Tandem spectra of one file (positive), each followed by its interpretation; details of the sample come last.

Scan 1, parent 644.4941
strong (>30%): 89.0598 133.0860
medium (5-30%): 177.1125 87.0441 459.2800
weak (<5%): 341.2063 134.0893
Likely formula C32H66O11 ([M+NH4]+, ion C32H70NO11+). Class: Organooxygen compounds. RT 5.6 min.
Annotated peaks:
  87.0441 C4H7O2+
  89.0598 C4H9O2+
  133.0860 C6H13O3+
  177.1125 C8H17O4+
  459.2800 C20H43O11+ loss of C12H27N
Candidates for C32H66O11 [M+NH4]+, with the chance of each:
  CCCCCCCCCCCCOCCOCCOCCOCCOCCOCCOCCOCCOCCOCCO 0.37
  CC(C)CC(C)CC(CC(C)C)OCCOCCOCCOCCOCCOCCOCCOCCOCCOCCO 0.06
  CCCCCCCCCCC(C)OCCOCCOCCOCCOCCOCCOCCOCCOCCOCCO (in silico) 0.04
  something else 0.53

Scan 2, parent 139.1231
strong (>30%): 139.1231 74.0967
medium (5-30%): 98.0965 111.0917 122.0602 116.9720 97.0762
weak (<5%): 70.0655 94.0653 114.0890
Best ion formula, uncertain: C8H15N2+. RT 5.6 min.
Annotated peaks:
  70.0655 C4H8N+ loss of C4H7N
  74.0967 C4H12N+ loss of C4H3N
  94.0653 C6H8N+ loss of C2H7N
  97.0762 C5H9N2+ loss of C3H6
  98.0965 C6H12N+ loss of C2H3N
  111.0917 C6H11N2+ loss of C2H4
  139.1231 C8H15N2+ precursor

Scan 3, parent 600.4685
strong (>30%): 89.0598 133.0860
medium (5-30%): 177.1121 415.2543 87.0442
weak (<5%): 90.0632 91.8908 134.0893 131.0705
Likely Polidocanol, CCCCCCCCCCCCOCCOCCOCCOCCOCCOCCOCCOCCOCCO or a close isomer (C30H62O10, [M+NH4]+). Class: Organooxygen compounds. RT 5.6 min.
Annotated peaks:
  87.0442 C4H7O2+
  89.0598 C4H9O2+
  133.0860 C6H13O3+
  177.1121 C8H17O4+
  415.2543 C18H39O10+ loss of C12H27N
Candidates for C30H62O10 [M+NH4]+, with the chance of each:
  Polidocanol, CCCCCCCCCCCCOCCOCCOCCOCCOCCOCCOCCOCCOCCO 0.85
  something else 0.15

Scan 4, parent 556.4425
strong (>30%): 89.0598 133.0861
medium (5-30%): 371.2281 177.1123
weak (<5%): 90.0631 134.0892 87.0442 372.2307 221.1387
Likely Octaethylene glycol monododecyl ether, CCCCCCCCCCCCOCCOCCOCCOCCOCCOCCOCCOCCO or a close isomer (C28H58O9, [M+NH4]+). Class: Organooxygen compounds. RT 5.7 min.
Annotated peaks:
  89.0598 C4H9O2+
  133.0861 C6H13O3+
  177.1123 C8H17O4+
  371.2281 C16H35O9+ loss of C12H27N
Candidates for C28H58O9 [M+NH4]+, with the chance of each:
  Octaethylene glycol monododecyl ether, CCCCCCCCCCCCOCCOCCOCCOCCOCCOCCOCCOCCO 0.74
  something else 0.26

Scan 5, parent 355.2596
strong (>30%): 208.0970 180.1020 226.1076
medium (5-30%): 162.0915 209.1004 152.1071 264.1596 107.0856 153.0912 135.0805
Likely formula C19H31NO4 ([M+NH4]+, ion C19H35N2O4+). Much of the strong signal is not assigned to this ion. RT 5.7 min.

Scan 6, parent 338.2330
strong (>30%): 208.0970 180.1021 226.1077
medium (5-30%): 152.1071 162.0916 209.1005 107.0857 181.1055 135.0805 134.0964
Likely formula C19H31NO4 ([M+H]+, ion C19H32NO4+). RT 5.7 min.
Annotated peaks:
  107.0857 C8H11+
  134.0964 C9H12N+
  135.0805 C9H11O+
  152.1071 C9H14NO+ loss of C10H18O3
  162.0916 C10H12NO+ loss of C9H20O3
  180.1021 C10H14NO2+ loss of C9H18O2
  208.0970 C11H14NO3+ loss of C8H18O
  226.1077 C11H16NO4+ loss of C8H16

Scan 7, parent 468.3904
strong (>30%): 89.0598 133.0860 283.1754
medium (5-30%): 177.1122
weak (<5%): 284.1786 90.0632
Likely formula C24H50O7 ([M+NH4]+, ion C24H54NO7+). Class: Organooxygen compounds. RT 5.7 min.
Annotated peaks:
  283.1754 C12H27O7+ loss of C12H27N
Candidates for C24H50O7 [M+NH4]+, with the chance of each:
  Hexaethylene glycol monododecyl ether, CCCCCCCCCCCCOCCOCCOCCOCCOCCOCCO 0.15
  CCCCCCCCCCC(C)OCCOCCOCCOCCOCCOCCO (in silico) 0.05
  CCCCCCCC(CCCC)OCCOCCOCCOCCOCCOCCO 0.04
  something else 0.76

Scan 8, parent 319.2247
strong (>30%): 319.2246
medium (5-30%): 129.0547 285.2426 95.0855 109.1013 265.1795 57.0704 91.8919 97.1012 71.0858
Best ion formula, uncertain: C18H32NaO3+. This scan alone may not settle the call. RT 5.7 min.
Annotated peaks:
  57.0704 C4H9+
  71.0858 C5H11+
  95.0855 C7H11+
  97.1012 C7H13+
  109.1013 C8H13+
  129.0547 C6H9O3+ loss of C12H23Na
  319.2246 C18H32NaO3+ precursor

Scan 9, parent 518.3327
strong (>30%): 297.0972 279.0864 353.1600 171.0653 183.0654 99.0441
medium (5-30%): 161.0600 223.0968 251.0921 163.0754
Best ion formula, uncertain: C26H48NO9+. This scan alone may not settle the call. RT 5.7 min.
Annotated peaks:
  99.0441 C5H7O2+
  161.0600 C10H9O2+
  163.0754 C10H11O2+
  171.0653 C8H11O4+
  183.0654 C9H11O4+
  223.0968 C12H15O4+
  251.0921 C13H15O5+
  279.0864 C14H15O6+

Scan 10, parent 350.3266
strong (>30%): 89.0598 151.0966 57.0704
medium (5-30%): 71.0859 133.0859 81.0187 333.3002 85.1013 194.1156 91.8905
Tentatively 2-[2-(2-tridecoxyethoxy)ethoxy]ethanol, CCCCCCCCCCCCCOCCOCCOCCO or a related isomer (C19H40O4, [M+NH4]+). Class: Organooxygen compounds. RT 5.7 min.
Annotated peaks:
  57.0704 C4H9+
  71.0859 C5H11+
  81.0187 CH5O4+
  85.1013 C6H13+
  151.0966 C6H15O4+ loss of C13H29N
  333.3002 C19H41O4+ loss of NH3
Candidates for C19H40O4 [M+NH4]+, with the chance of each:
  2-[2-(2-tridecoxyethoxy)ethoxy]ethanol, CCCCCCCCCCCCCOCCOCCOCCO 0.55
  2-[2-[2-(11-methyldodecoxy)ethoxy]ethoxy]ethanol, CC(C)CCCCCCCCCCOCCOCCOCCO 0.07
  something else 0.38

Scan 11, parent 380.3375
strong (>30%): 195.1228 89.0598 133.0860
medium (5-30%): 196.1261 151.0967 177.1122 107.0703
Tentatively 3,6,9,12-Tetraoxatetracosan-1-ol, CCCCCCCCCCCCOCCOCCOCCOCCO or a related isomer (C20H42O5, [M+NH4]+). Class: Organooxygen compounds. RT 5.7 min.
Annotated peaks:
  107.0703 C4H11O3+
  151.0967 C6H15O4+
  195.1228 C8H19O5+ loss of C12H27N
Candidates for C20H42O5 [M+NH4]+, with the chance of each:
  3,6,9,12-Tetraoxatetracosan-1-ol, CCCCCCCCCCCCOCCOCCOCCOCCO 0.69
  2-[2-[2-(2-dodecan-2-yloxyethoxy)ethoxy]ethoxy]ethanol, CCCCCCCCCCC(C)OCCOCCOCCOCCO 0.09
  2-[2-[2-(2-dodecan-3-yloxyethoxy)ethoxy]ethoxy]ethanol, CCCCCCCCCC(CC)OCCOCCOCCOCCO 0.06
  something else 0.16

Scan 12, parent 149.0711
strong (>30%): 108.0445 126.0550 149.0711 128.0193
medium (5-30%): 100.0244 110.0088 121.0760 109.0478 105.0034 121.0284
The ion is C8H9N2O+. RT 5.7 min.

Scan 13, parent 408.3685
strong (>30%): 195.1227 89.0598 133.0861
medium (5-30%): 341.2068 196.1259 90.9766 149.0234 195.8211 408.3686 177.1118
Tentatively 2-[2-[2-(2-tetradecoxyethoxy)ethoxy]ethoxy]ethanol, CCCCCCCCCCCCCCOCCOCCOCCOCCO or a related isomer (C22H46O5, [M+NH4]+). Class: Organooxygen compounds. This scan alone may not settle the call. RT 5.8 min.
Annotated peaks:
  195.1227 C8H19O5+
  408.3686 C22H50NO5+ precursor
Candidates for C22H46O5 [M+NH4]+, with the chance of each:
  2-[2-[2-(2-tetradecoxyethoxy)ethoxy]ethoxy]ethanol, CCCCCCCCCCCCCCOCCOCCOCCOCCO 0.59
  something else 0.41

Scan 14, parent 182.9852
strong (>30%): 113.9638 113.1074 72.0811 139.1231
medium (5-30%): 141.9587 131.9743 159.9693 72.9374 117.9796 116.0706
Likely inorganic or metal-containing ion. RT 5.8 min.

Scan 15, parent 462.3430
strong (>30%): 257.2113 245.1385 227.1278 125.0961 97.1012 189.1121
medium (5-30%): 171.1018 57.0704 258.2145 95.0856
Best ion formula, uncertain: C24H48NO7+. RT 5.9 min.
Annotated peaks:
  57.0704 C4H9+
  95.0856 C7H11+
  97.1012 C7H13+
  125.0961 C8H13O+
  171.1018 C9H15O3+
  189.1121 C9H17O4+
  227.1278 C12H19O4+
  245.1385 C12H21O5+
  257.2113 C15H29O3+

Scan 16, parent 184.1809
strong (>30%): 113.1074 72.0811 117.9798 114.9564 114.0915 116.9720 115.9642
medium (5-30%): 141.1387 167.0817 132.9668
Best ion formula, uncertain: C10H22N3+. Much of the strong signal is not assigned to this ion. RT 5.9 min.

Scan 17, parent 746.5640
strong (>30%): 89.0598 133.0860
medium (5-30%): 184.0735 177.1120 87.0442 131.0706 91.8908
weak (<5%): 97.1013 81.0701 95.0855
Tentatively CCCCCCCCCCCCCOCCOCCOCCOCCOCCOCCOCCOCCOCCOCCOCCOCCO or a related isomer (C37H76O13, [M+NH4]+). Class: Organooxygen compounds. RT 5.9 min.
Annotated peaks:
  81.0701 C6H9+
  87.0442 C4H7O2+
  89.0598 C4H9O2+
  95.0855 C7H11+
  97.1013 C7H13+
  131.0706 C6H11O3+
  133.0860 C6H13O3+
  177.1120 C8H17O4+
  184.0735 C9H12O4+•
Candidates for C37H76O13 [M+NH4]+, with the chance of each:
  CCCCCCCCCCCCCOCCOCCOCCOCCOCCOCCOCCOCCOCCOCCOCCOCCO 0.43
  CC(C)CCCCCCCCCCOCCOCCOCCOCCOCCOCCOCCOCCOCCOCCOCCOCCO 0.05
  something else 0.52

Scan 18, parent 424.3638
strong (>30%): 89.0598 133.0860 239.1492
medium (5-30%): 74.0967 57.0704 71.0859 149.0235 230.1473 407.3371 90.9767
Likely Laureth-5, CCCCCCCCCCCCOCCOCCOCCOCCOCCO or a close isomer (C22H46O6, [M+NH4]+). Class: Organooxygen compounds. RT 5.9 min.
Annotated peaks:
  57.0704 C4H9+
  71.0859 C5H11+
  239.1492 C10H23O6+ loss of C12H27N
  407.3371 C22H47O6+ loss of NH3
Candidates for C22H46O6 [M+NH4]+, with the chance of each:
  Laureth-5, CCCCCCCCCCCCOCCOCCOCCOCCOCCO 0.46
  CCCCCCCCCCC(C)OCCOCCOCCOCCOCCO 0.17
  CCCCCCCCCC(CC)OCCOCCOCCOCCOCCO 0.09
  CCCCCCCC(CCCC)OCCOCCOCCOCCOCCO 0.04
  something else 0.24

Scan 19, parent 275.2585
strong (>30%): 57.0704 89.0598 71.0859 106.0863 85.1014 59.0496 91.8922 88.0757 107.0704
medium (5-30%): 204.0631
By mass alone: 107.0704 C4H11O3+, 89.0598 C4H9O2+, 85.1014 C6H13+, 71.0859 C5H11+, 59.0496 C3H7O+, 57.0704 C4H9+. Possible markers: 89.0598 (polyethylene glycol unit). No formula scored well. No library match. RT 5.9 min.

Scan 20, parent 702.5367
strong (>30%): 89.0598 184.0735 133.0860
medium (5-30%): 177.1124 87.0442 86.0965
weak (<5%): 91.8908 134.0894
By mass alone: 133.0860 C6H13O3+, 89.0598 C4H9O2+, 87.0442 C4H7O2+, 86.0965 C5H12N+. Possible markers: 133.0860 (polyethylene glycol unit), 89.0598 (polyethylene glycol unit). No formula scored well. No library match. RT 5.9 min.

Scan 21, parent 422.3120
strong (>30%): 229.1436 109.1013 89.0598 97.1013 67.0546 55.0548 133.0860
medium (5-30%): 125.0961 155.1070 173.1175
Best ion formula, uncertain: C21H44NO7+. This ion alone may not settle the call. RT 5.9 min.
Annotated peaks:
  55.0548 C4H7+
  67.0546 C5H7+
  89.0598 C4H9O2+
  97.1013 C7H13+
  109.1013 C8H13+
  125.0961 C8H13O+
  133.0860 C6H13O3+
  155.1070 C9H15O2+
  173.1175 C9H17O3+
  229.1436 C12H21O4+ loss of C9H23NO3

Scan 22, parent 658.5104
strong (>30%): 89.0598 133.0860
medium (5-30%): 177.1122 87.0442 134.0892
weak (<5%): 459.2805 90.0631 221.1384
Likely formula C33H68O11 ([M+NH4]+, ion C33H72NO11+). Class: Organooxygen compounds. RT 5.9 min.
Annotated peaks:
  87.0442 C4H7O2+
  89.0598 C4H9O2+
  133.0860 C6H13O3+
  177.1122 C8H17O4+
  459.2805 C20H43O11+ loss of C13H29N
Candidates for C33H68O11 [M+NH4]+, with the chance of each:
  C13-Alcohol-10-ethoxylate, CCCCCCCCCCCCCOCCOCCOCCOCCOCCOCCOCCOCCOCCOCCO 0.23
  CCCCCCCCCCCC(C)OCCOCCOCCOCCOCCOCCOCCOCCOCCOCCO 0.20
  CC(C)CCCCCCCCCCOCCOCCOCCOCCOCCOCCOCCOCCOCCOCCO 0.05
  something else 0.52

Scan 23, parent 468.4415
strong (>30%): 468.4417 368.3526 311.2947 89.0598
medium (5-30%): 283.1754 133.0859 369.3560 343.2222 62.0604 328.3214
Tentatively CCCCCCCCCCCCCCCCCC(=O)OCCN1C(C)(C)CC(O)CC1(C)C or a related isomer (C29H57NO3, [M+H]+). Class: Fatty Acyls. RT 5.9 min.
Annotated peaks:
  62.0604 C2H8NO+
  311.2947 C20H39O2+ loss of C9H19NO
  328.3214 C20H42NO2+ loss of C9H16O
  368.3526 C23H46NO2+ loss of C6H12O
  468.4417 C29H58NO3+ precursor
Candidates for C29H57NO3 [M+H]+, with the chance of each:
  CCCCCCCCCCCCCCCCCC(=O)OCCN1C(C)(C)CC(O)CC1(C)C 0.39
  something else 0.61

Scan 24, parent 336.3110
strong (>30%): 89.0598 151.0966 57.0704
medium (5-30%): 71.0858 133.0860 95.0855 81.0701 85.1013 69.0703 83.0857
Likely Triethylene Glycol Monododecyl Ether, CCCCCCCCCCCCOCCOCCOCCO or a close isomer (C18H38O4, [M+NH4]+). Class: Organooxygen compounds. RT 5.9 min.
Annotated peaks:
  57.0704 C4H9+
  69.0703 C5H9+
  71.0858 C5H11+
  81.0701 C6H9+
  83.0857 C6H11+
  85.1013 C6H13+
  95.0855 C7H11+
  151.0966 C6H15O4+ loss of C12H27N
Candidates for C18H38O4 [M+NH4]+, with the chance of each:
  Triethylene Glycol Monododecyl Ether, CCCCCCCCCCCCOCCOCCOCCO 0.77
  2-[2-[2-(10-methylundecoxy)ethoxy]ethoxy]ethanol, CC(C)CCCCCCCCCOCCOCCOCCO 0.03
  something else 0.20

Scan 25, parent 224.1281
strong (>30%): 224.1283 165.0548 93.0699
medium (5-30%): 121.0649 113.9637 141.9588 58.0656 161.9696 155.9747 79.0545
The ion is C12H18NO3+. RT 6.0 min.

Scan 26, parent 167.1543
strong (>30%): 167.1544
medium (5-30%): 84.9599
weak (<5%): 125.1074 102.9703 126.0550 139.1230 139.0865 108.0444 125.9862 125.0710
Best ion formula, uncertain: C10H19N2+. May be an in-source fragment. RT 6.0 min.

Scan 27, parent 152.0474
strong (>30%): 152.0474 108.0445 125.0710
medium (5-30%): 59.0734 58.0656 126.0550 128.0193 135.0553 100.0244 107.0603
Best ion formula, uncertain: C6H11KNO+. This ion alone may not settle the call. RT 6.0 min.

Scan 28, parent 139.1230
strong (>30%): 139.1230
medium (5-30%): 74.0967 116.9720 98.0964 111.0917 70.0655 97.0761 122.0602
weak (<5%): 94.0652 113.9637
Best ion formula, uncertain: C8H15N2+. RT 6.0 min.
Annotated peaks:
  70.0655 C4H8N+ loss of C4H7N
  74.0967 C4H12N+ loss of C4H3N
  94.0652 C6H8N+ loss of C2H7N
  97.0761 C5H9N2+ loss of C3H6
  98.0964 C6H12N+ loss of C2H3N
  111.0917 C6H11N2+ loss of C2H4
  139.1230 C8H15N2+ precursor

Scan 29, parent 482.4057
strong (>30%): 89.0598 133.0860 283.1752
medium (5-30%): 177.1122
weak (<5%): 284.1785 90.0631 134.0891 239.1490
Likely formula C25H52O7 ([M+NH4]+, ion C25H56NO7+). Class: Organooxygen compounds. RT 6.0 min.
Annotated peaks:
  283.1752 C12H27O7+ loss of C13H29N
Candidates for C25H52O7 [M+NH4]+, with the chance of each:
  CCCCCCCCCCCCCOCCOCCOCCOCCOCCOCCO 0.27
  CCCCCCCCCCCC(C)OCCOCCOCCOCCOCCOCCO (in silico) 0.08
  something else 0.65

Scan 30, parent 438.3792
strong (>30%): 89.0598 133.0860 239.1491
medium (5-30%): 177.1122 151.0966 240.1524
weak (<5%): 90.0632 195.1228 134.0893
Likely formula C23H48O6 ([M+NH4]+, ion C23H52NO6+). Class: Organooxygen compounds. RT 6.0 min.
Annotated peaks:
  151.0966 C6H15O4+
  195.1228 C8H19O5+
  239.1491 C10H23O6+ loss of C13H29N
Candidates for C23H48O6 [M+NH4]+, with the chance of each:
  2-[2-[2-[2-(2-tridecoxyethoxy)ethoxy]ethoxy]ethoxy]ethanol, CCCCCCCCCCCCCOCCOCCOCCOCCOCCO 0.20
  CCCCCCCCCCCC(C)OCCOCCOCCOCCOCCO (in silico) 0.11
  something else 0.69

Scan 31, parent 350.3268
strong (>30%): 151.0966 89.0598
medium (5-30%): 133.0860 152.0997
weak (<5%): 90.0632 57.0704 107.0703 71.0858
Tentatively 2-[2-(2-tridecoxyethoxy)ethoxy]ethanol, CCCCCCCCCCCCCOCCOCCOCCO or a related isomer (C19H40O4, [M+NH4]+). Class: Organooxygen compounds. RT 6.1 min.
Annotated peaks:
  57.0704 C4H9+
  151.0966 C6H15O4+ loss of C13H29N
Candidates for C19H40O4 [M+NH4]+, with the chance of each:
  2-[2-(2-tridecoxyethoxy)ethoxy]ethanol, CCCCCCCCCCCCCOCCOCCOCCO 0.50
  2-[2-(2-tridecan-2-yloxyethoxy)ethoxy]ethanol, CCCCCCCCCCCC(C)OCCOCCOCCO 0.09
  something else 0.41

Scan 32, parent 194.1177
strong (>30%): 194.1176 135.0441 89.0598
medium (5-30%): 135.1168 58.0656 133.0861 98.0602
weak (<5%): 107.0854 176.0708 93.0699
Best ion formula, uncertain: C11H16NO2+. RT 6.1 min.
Annotated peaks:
  58.0656 C3H8N+ loss of C8H8O2
  93.0699 C7H9+ loss of C4H7NO2
  98.0602 C5H8NO+ loss of C6H8O
  107.0854 C8H11+ loss of C3H5NO2
  135.0441 C8H7O2+ loss of C3H9N
  135.1168 C10H15+ loss of CHNO2
  194.1176 C11H16NO2+ precursor
Candidates, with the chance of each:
  (3-carboxyphenyl)methyl-trimethylazanium, C[N+](C)(C)Cc1cccc(C(=O)O)c1 as [M]+ 0.30
  (4-carboxyphenyl)methyl-trimethylazanium, C[N+](C)(C)Cc1ccc(C(=O)O)cc1 as [M]+ 0.17
  1,3-Benzodioxolylbutanamine, CCC(N)Cc1ccc2c(c1)OCO2 as [M+H]+ 0.07
  something else 0.46

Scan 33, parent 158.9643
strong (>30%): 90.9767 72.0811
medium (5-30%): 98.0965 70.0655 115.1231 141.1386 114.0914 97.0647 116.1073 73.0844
Likely inorganic or metal-containing ion. This scan alone may not settle the call. RT 6.1 min.

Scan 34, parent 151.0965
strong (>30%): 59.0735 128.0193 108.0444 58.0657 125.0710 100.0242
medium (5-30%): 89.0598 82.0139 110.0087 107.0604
Best ion formula, uncertain: C6H15O4+. Much of the strong signal is not assigned to this ion. RT 6.1 min.

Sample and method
Organism: Homo sapiens
MS platform: Q Exactive
Material: human milk
